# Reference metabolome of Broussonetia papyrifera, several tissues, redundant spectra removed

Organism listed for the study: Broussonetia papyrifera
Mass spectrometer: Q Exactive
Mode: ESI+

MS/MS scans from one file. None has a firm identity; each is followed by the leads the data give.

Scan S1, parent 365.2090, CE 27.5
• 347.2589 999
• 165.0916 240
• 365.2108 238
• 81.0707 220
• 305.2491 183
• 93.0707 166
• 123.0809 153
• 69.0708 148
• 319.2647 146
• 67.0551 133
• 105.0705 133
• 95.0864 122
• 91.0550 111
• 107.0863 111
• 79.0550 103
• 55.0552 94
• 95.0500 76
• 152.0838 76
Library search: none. Formula: undetermined. Low-mass fragments fit 165.0916 C10H13O2+, 123.0809 C8H11O+, 107.0863 C8H11+, 105.0705 C8H9+, 91.0550 C7H7+.

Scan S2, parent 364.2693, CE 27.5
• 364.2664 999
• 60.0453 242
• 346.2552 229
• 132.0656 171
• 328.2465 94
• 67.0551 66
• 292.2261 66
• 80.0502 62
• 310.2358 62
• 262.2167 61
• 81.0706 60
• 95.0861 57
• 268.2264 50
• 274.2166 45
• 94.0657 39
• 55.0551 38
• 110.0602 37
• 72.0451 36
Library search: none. Formula: undetermined. Low-mass fragments fit 132.0656 C5H10NO3+, 110.0602 C6H8NO+, 95.0861 C7H11+, 94.0657 C6H8N+, 81.0706 C6H9+, 80.0502 C5H6N+, 72.0451 C3H6NO+.

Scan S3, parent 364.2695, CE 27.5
• 364.2692 999 "C18H38NO6+ (precursor)"
• 236.2010 107 "C15H26NO+ loss of C3H12O5"
• 60.0453 89 "C2H6NO+"
• 254.2113 82 "C15H28NO2+ loss of C3H10O4"
• 328.2481 74
• 71.0499 72 "C4H7O+"
• 81.0706 65 "C6H9+"
• 94.0657 64 "C6H8N+"
• 67.0551 62 "C5H7+"
• 80.0503 54 "C5H6N+"
• 95.0861 49 "C7H11+"
• 346.2587 49
• 79.0550 46 "C6H7+"
• 93.0704 46 "C7H9+"
• 70.0660 40 "C4H8N+"
• 97.0653 33 "C6H9O+"
• 292.2273 33 "C18H30NO2+ loss of H8O4"
• 82.0658 27 "C5H8N+"
Tentative composition C18H38NO6+.
Possible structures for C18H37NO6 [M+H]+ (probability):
- OCCCC(O)CCCCCCCCC(O)C1NC(CO)C(O)C1O (21%)
- OCCCC(O)C(O)CCCCCCCCC1NC(CO)C(O)C1O (6%)
- COC1NC(C(O)CCCCCCCCC(O)CCCO)C(O)C1O (4%)
- not listed (69%)

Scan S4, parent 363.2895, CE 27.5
• 363.2895 999 "C23H39O3+ (precursor)"
• 179.1432 461 "C12H19O+ loss of C11H20O2"
• 123.0808 448 "C8H11O+"
• 109.0653 137 "C7H9O+"
• 81.0706 88 "C6H9+"
• 95.0862 83 "C7H11+"
• 69.0707 68 "C5H9+"
• 67.0551 61 "C5H7+"
• 93.0704 46 "C7H9+"
• 107.0859 45 "C8H11+"
• 55.0552 44 "C4H7+"
• 331.2634 44 "C22H35O2+ loss of CH4O"
• 109.1018 40 "C8H13+"
• 57.0706 39 "C4H9+"
• 135.0806 38 "C9H11O+"
• 307.2276 38 "C19H31O3+ loss of C4H8"
• 121.1015 36 "C9H13+"
• 79.0549 29 "C6H7+"
Tentatively methyl 11-(3,4-dimethyl-5-pentylfuran-2-yl)undec-10-enoate, CCCCCc1oc(C=CCCCCCCCCC(=O)OC)c(C)c1C or a related isomer (C23H38O3, [M+H]+). Class: Fatty Acyls.
Possible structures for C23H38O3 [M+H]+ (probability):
- methyl 11-(3,4-dimethyl-5-pentylfuran-2-yl)undec-10-enoate, CCCCCc1oc(C=CCCCCCCCCC(=O)OC)c(C)c1C (57%)
- not listed (43%)

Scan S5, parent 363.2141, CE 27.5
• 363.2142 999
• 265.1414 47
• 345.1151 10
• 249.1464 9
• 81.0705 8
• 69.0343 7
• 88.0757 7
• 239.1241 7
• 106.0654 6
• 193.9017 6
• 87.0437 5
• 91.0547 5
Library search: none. Formula: undetermined. Low-mass fragments fit 106.0654 C7H8N+, 91.0547 C7H7+, 88.0757 C4H10NO+, 81.0705 C6H9+.

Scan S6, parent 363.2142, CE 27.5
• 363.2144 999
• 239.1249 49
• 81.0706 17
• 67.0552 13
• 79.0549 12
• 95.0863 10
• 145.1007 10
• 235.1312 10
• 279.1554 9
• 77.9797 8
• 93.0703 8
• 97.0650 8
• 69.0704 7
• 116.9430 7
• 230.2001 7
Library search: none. Formula: undetermined. Low-mass fragments fit 97.0650 C6H9O+, 95.0863 C7H11+, 93.0703 C7H9+, 81.0706 C6H9+, 79.0549 C6H7+, 69.0704 C5H9+.

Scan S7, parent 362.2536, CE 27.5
• 362.2537 999 "C18H36NO6+ (precursor)"
• 344.2430 325
• 60.0453 192 "C2H6NO+"
• 132.0658 175 "C5H10NO3+"
• 290.2119 130 "C18H28NO2+ loss of H8O4"
• 260.2014 111 "C17H26NO+ loss of CH10O5"
• 326.2328 111 "C18H32NO4+ loss of 2 H2O"
• 308.2216 62
• 266.2115 53 "C16H28NO2+ loss of C2H8O4"
• 94.0656 52 "C6H8N+"
• 80.0502 51 "C5H6N+"
• 81.0707 50 "C6H9+"
• 278.2115 43 "C17H28NO2+ loss of CH8O4"
• 67.0550 42 "C5H7+"
• 262.2171 41 "C17H28NO+ loss of CH8O5"
• 272.2013 39 "C18H26NO+ loss of H10O5"
• 93.0703 30 "C7H9+"
• 95.0860 28 "C7H11+"
Ion formula C18H36NO6+; adduct and structure open. Class: Pyrrolidines.

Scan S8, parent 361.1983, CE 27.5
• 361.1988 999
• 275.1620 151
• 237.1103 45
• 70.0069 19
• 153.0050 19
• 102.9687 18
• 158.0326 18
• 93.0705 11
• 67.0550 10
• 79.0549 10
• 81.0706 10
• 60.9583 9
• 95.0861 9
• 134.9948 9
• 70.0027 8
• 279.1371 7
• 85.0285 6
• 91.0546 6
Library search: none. Formula: undetermined. Low-mass fragments fit 95.0861 C7H11+, 93.0705 C7H9+, 81.0706 C6H9+, 79.0549 C6H7+.

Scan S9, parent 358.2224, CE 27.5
• 358.2227 999 "C18H32NO6+ (precursor)"
• 340.2121 817 "C18H30NO5+ loss of H2O"
• 60.0453 441 "C2H6NO+"
• 322.2015 359 "C18H28NO4+ loss of 2 H2O"
• 172.0970 326 "C8H14NO3+ loss of C10H18O3"
• 136.0759 166 "C8H10NO+"
• 147.0442 155 "C9H7O2+"
• 304.1907 154 "C18H26NO3+ loss of 3 H2O"
• 132.0658 139 "C5H10NO3+"
• 67.0551 134 "C5H7+"
• 106.0657 116 "C7H8N+"
• 79.0550 114 "C6H7+"
• 120.0810 110 "C8H10N+"
• 91.0549 104 "C7H7+"
• 286.1805 102 "C18H24NO2+ loss of H8O4"
• 242.1389 96 "C12H20NO4+ loss of C6H12O2"
• 71.0500 84 "C4H7O+"
• 87.0448 83 "C4H7O2+"
Ion C18H32NO6+, likely [M+H]+ of C18H31NO6; structure open.

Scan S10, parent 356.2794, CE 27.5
• 177.1276 999 "C12H17O+ loss of C8H21NO3"
• 178.1309 955
• 192.1102 899
• 191.1068 897 "C12H15O2+ loss of C8H23NO2"
• 71.0500 519 "C4H7O+"
• 81.0706 492 "C6H9+"
• 93.0705 452 "C7H9+"
• 69.0707 361 "C5H9+"
• 91.0548 361 "C7H7+"
• 119.0859 361 "C9H11+"
• 88.0763 349
• 55.0552 347 "C4H7+"
• 67.0549 335 "C5H7+"
• 300.1677 293
• 121.0652 289 "C8H9O+"
• 70.0659 284
• 79.0549 268 "C6H7+"
• 105.0704 242 "C8H9+"
Tentative composition C20H38NO4+.

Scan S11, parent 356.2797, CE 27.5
• 62.0609 999 "C2H8NO+"
• 338.2690 405 "C20H36NO3+ loss of H2O"
• 81.0706 194 "C6H9+"
• 320.2594 190 "C20H34NO2+ loss of 2 H2O"
• 67.0551 186 "C5H7+"
• 93.0706 146 "C7H9+"
• 95.0861 122 "C7H11+"
• 55.0551 115 "C4H7+"
• 79.0550 102 "C6H7+"
• 226.1802 101 "C13H24NO2+ loss of C7H14O2"
• 91.0548 94 "C7H7+"
• 105.0704 94 "C8H9+"
• 356.2804 86 "C20H38NO4+ (precursor)"
• 333.1935 84
• 107.0860 80 "C8H11+"
• 69.0707 76 "C5H9+"
• 228.1591 73
• 119.0858 66 "C9H11+"
Ion C20H38NO4+, likely [M+H]+ of C20H37NO4; structure open.

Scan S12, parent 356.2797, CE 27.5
• 333.1913 999
• 289.1797 341
• 315.1813 298
• 79.0549 268 "C6H7+"
• 81.0706 211 "C6H9+"
• 57.0344 204 "C3H5O+"
• 93.0704 195 "C7H9+"
• 55.0552 188 "C4H7+"
• 107.0861 186 "C8H11+"
• 91.0549 177 "C7H7+"
• 67.0550 169 "C5H7+"
• 224.0803 160
• 119.0857 152 "C9H11+"
• 105.0702 142 "C8H9+"
• 275.1997 135
• 83.0498 129 "C5H7O+"
• 137.0958 127 "C9H13O+"
• 151.0760 116 "C9H11O2+"
Ion formula C20H38NO4+; adduct and structure open.

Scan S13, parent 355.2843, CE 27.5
• 81.0706 999 "C6H9+"
• 67.0551 833 "C5H7+"
• 95.0862 827 "C7H11+"
• 263.2372 450 "C18H31O+ loss of C3H8O3"
• 245.2267 447 "C18H29+ loss of C3H10O4"
• 355.2841 426 "C21H39O4+ (precursor)"
• 109.1016 392 "C8H13+"
• 69.0707 364 "C5H9+"
• 337.2742 292 "C21H37O3+ loss of H2O"
• 93.0706 285 "C7H9+"
• 55.0551 271 "C4H7+"
• 83.0863 271 "C6H11+"
• 79.0550 254 "C6H7+"
• 121.1015 252 "C9H13+"
• 91.0548 228 "C7H7+"
• 123.1172 214 "C9H15+"
• 133.1013 204 "C10H13+"
• 107.0861 197 "C8H11+"
Ion C21H39O4+, likely [M+H]+ of C21H38O4; structure open.

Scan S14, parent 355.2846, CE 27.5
• 81.0706 999 "C6H9+"
• 95.0861 881 "C7H11+"
• 67.0551 842 "C5H7+"
• 263.2373 573 "C18H31O+ loss of C3H8O3"
• 245.2267 571 "C18H29+ loss of C3H10O4"
• 109.1016 468 "C8H13+"
• 69.0707 396 "C5H9+"
• 337.2741 357 "C21H37O3+ loss of H2O"
• 93.0705 332 "C7H9+"
• 55.0552 309 "C4H7+"
• 79.0550 299 "C6H7+"
• 83.0863 299 "C6H11+"
• 121.1015 277 "C9H13+"
• 123.1171 252 "C9H15+"
• 91.0548 222 "C7H7+"
• 133.1014 222 "C10H13+"
• 107.0860 221 "C8H11+"
• 119.0859 194 "C9H11+"
Ion C21H39O4+, likely [M+H]+ of C21H38O4; structure open.

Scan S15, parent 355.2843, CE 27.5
• 81.0706 999 "C6H9+"
• 95.0861 811 "C7H11+"
• 67.0551 773 "C5H7+"
• 263.2372 583 "C18H31O+ loss of C3H8O3"
• 245.2266 557 "C18H29+ loss of C3H10O4"
• 109.1016 430 "C8H13+"
• 337.2739 379 "C21H37O3+ loss of H2O"
• 69.0707 347 "C5H9+"
• 55.0551 283 "C4H7+"
• 83.0862 283 "C6H11+"
• 121.1015 282 "C9H13+"
• 79.0549 271 "C6H7+"
• 93.0705 269 "C7H9+"
• 123.1172 223 "C9H15+"
• 107.0859 222 "C8H11+"
• 97.1017 183 "C7H13+"
• 135.1169 179 "C10H15+"
• 91.0548 176 "C7H7+"
Ion C21H39O4+, likely [M+H]+ of C21H38O4; structure open.
